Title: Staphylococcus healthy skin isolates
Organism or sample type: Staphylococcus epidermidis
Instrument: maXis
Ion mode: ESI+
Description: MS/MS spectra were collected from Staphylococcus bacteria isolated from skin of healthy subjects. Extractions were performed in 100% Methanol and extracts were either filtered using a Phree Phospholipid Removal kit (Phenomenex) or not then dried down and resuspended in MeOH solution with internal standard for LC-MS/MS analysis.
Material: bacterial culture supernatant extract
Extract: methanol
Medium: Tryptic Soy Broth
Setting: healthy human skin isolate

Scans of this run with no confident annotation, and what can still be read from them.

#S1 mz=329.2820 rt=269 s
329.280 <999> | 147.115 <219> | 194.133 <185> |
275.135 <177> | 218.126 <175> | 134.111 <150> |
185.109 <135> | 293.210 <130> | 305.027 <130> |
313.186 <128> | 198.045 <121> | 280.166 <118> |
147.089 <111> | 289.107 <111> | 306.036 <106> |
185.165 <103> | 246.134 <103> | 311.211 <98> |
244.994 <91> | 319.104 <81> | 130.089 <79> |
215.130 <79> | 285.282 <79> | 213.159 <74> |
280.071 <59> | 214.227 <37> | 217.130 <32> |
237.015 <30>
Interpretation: Tentative composition C18H37N2O3+. A better scan would help confirm this. Some main peaks are unassigned, so the spectrum may be mixed.

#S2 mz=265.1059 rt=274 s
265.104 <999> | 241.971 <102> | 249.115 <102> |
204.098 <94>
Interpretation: Tentative composition C12H18NaO5+. This ion alone may not settle the call.

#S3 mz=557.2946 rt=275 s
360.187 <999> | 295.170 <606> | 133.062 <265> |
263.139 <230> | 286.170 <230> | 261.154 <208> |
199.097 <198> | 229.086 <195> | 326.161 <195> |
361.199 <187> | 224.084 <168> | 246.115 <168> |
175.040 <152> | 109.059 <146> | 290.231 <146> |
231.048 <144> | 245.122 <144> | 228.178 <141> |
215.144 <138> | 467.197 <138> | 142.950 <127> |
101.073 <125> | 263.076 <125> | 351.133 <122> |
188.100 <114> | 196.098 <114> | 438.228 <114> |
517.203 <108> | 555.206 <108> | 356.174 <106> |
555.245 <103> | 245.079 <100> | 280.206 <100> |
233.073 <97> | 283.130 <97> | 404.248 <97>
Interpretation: Tentative composition C29H41N4O7+. A better scan would help confirm this. Estimated probability 0.73.
Peak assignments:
- 109.059 C2H9N2O3+
- 133.062 C4H9N2O3+
- 175.040 C10H7O3+
- 196.098 C10H14NO3+
- 215.144 C15H19O+
- 224.084 C13H10N3O+
- 229.086 C14H13O3+
- 233.073 C15H9N2O+
- 245.122 C9H17N4O4+
- 261.154 C10H21N4O4+
- 263.076 C11H11N4O4+
- 263.139 C14H19N2O3+
- 280.206 C20H26N+
- 290.231 C15H32NO4+
- 295.170 C20H23O2+
- 326.161 C16H24NO6+

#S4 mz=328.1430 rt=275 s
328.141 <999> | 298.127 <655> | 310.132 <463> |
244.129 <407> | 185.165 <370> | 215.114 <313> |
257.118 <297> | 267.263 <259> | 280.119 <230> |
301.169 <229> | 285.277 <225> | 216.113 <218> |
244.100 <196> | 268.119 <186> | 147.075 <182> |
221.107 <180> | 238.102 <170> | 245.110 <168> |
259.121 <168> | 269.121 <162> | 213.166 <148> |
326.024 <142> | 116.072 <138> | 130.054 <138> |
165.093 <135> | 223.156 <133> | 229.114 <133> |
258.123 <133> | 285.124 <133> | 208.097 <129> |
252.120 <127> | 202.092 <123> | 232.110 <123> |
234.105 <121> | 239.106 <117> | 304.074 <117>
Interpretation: Losses from the precursor: H2O to 310.132. By mass alone: 116.072 C5H10NO2+. No confident formula. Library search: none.

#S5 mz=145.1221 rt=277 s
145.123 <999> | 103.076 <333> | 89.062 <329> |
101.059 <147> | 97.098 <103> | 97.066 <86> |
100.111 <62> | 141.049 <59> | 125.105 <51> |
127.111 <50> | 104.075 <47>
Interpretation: Composition C8H17O2+; not identified further. A better scan would help confirm this.

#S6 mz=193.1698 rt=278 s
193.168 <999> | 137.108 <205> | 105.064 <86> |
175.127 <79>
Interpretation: Tentative composition C12H21N2+. Estimated probability 0.76.
Peak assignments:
- 137.108 C8H13N2+ (C4H8 lost)
- 193.168 C12H21N2+ precursor

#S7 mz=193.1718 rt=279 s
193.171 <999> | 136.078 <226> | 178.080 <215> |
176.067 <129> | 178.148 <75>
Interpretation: Tentative composition C12H21N2+. A better scan would help confirm this.

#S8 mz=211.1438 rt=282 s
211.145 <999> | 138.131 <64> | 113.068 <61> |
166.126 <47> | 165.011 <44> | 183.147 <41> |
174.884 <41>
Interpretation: Ion C11H19N2O2+, likely [M+H]+ of C11H18N2O2; structure open.

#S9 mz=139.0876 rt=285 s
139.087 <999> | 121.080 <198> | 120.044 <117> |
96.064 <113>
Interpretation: Tentative composition C7H11N2O+. A better scan would help confirm this.

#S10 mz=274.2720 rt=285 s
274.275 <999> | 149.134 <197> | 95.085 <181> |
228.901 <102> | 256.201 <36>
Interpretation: Tentative composition C16H36NO2+. A better scan would help confirm this.

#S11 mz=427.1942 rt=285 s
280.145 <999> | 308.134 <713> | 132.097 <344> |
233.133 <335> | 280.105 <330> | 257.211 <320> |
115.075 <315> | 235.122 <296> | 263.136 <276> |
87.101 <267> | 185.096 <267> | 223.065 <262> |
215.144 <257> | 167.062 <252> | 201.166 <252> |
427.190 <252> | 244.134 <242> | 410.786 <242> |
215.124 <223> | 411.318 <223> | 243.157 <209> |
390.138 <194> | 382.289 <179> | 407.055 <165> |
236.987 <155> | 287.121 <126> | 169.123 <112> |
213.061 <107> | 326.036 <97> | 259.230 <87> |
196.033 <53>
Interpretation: Ion C22H27N4O5+, likely [M+H]+ of C22H26N4O5; structure open. A better scan would help confirm this. Estimated probability 0.71.
Possible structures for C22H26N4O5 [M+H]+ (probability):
- 0.05 CC(C)CC(NC(=O)c1cc2c(cn1)[nH]c1ccccc12)C(=O)NC(C(=O)O)C(C)O
- 0.05 CCC(C)C(NC(=O)c1cc2c(cn1)[nH]c1ccccc12)C(=O)NC(C(=O)O)C(C)O
- 0.90 other
Peak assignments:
- 115.075 C6H11O2+
- 167.062 C11H7N2+
- 169.123 C10H17O2+
- 185.096 C13H13O+
- 196.033 C7H6N3O4+
- 213.061 C7H9N4O4+
- 215.144 C15H19O+
- 233.133 C18H17+ (C4H10N4O5 lost)
- 235.122 C16H15N2+ (C6H12N2O5 lost)
- 244.134 C15H18NO2+ (C7H9N3O3 lost)
- 280.105 C16H14N3O2+ (C6H13NO3 lost)
- 280.145 C17H18N3O+ (C5H9NO4 lost)
- 287.121 C19H15N2O+ (C3H12N2O4 lost)

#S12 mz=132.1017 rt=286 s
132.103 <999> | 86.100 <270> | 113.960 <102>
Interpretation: Composition C6H14NO2+; not identified further. A better scan would help confirm this.

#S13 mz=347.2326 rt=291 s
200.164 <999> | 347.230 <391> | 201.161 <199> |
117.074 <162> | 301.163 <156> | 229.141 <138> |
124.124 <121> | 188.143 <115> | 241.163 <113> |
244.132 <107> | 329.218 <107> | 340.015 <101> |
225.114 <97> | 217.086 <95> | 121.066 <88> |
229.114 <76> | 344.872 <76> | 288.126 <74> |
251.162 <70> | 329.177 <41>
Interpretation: Tentative composition C20H31N2O3+. Estimated probability 0.59.
Peak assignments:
- 121.066 C8H9O+
- 188.143 C13H18N+ (C7H13NO3 lost)
- 200.164 C11H22NO2+ (C9H9NO lost)
- 217.086 C13H13O3+ (C7H18N2 lost)
- 244.132 C15H18NO2+ (C5H13NO lost)
- 251.162 C15H23O3+ (C5H8N2 lost)
- 347.230 C20H31N2O3+ precursor

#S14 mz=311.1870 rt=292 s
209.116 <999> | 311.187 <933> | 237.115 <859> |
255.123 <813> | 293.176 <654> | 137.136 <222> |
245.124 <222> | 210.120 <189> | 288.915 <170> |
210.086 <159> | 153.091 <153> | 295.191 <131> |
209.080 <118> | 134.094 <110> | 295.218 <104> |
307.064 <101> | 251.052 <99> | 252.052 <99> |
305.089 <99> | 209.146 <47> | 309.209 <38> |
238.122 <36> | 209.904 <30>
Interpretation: Ion C17H27O5+, likely [M+H]+ of C17H26O5; structure open. A better scan would help confirm this. Estimated probability 0.75.
Peak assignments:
- 153.091 C9H13O2+ (C8H14O3 lost)
- 209.080 C11H13O4+ (C6H14O lost)
- 209.116 C12H17O3+ (C5H10O2 lost)
- 255.123 C13H19O5+ (C4H8 lost)
- 293.176 C17H25O4+ (H2O lost)
- 311.187 C17H27O5+ precursor

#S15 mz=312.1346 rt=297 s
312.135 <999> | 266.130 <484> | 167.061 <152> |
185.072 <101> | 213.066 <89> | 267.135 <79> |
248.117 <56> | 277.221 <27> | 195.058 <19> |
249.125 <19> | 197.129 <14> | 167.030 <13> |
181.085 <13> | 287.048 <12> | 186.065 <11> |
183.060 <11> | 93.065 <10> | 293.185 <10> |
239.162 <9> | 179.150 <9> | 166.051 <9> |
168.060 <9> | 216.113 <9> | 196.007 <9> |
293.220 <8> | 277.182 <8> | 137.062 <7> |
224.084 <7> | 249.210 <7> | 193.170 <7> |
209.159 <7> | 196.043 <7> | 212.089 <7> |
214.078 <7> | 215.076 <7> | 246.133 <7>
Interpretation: Tentatively CC(C)C(NC(=O)c1cc2c(cn1)[nH]c1ccccc12)C(=O)O (C17H17N3O3, [M+H]+). Estimated probability 0.54.
Possible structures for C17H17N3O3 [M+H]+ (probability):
- 0.54 CC(C)C(NC(=O)c1cc2c(cn1)[nH]c1ccccc12)C(=O)O
- 0.05 CC(C)C(NC(=O)c1nccc2c1[nH]c1ccccc12)C(=O)O (in silico)
- 0.41 other
Peak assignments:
- 167.061 C11H7N2+ (C6H11NO3 lost)
- 185.072 C11H9N2O+ (C6H9NO2 lost)
- 213.066 C12H9N2O2+ (C5H9NO lost)
- 248.117 C16H14N3+ (CH2O2 + H2O lost)
- 266.130 C16H16N3O+ (CH2O2 lost)
- 312.135 C17H18N3O3+ precursor

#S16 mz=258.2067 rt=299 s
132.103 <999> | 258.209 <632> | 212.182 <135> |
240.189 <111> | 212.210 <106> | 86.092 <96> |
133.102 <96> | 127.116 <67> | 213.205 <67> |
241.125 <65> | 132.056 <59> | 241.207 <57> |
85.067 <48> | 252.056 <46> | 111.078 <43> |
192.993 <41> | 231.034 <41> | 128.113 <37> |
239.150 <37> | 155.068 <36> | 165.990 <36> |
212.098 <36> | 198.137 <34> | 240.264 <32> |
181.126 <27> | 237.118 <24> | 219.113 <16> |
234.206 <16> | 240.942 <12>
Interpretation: Tentative composition C14H28NO3+. Likely class: Carboxylic acids and derivatives. Estimated probability 0.65.
Possible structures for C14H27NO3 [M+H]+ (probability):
- 0.32 Leu-C8:0, CCCCCCCC(=O)NC(CC(C)C)C(=O)O
- 0.68 other
Peak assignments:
- 132.103 C6H14NO2+ (C8H14O lost)
- 133.102 C10H13+ (C4H15NO3 lost)
- 258.209 C14H28NO3+ precursor
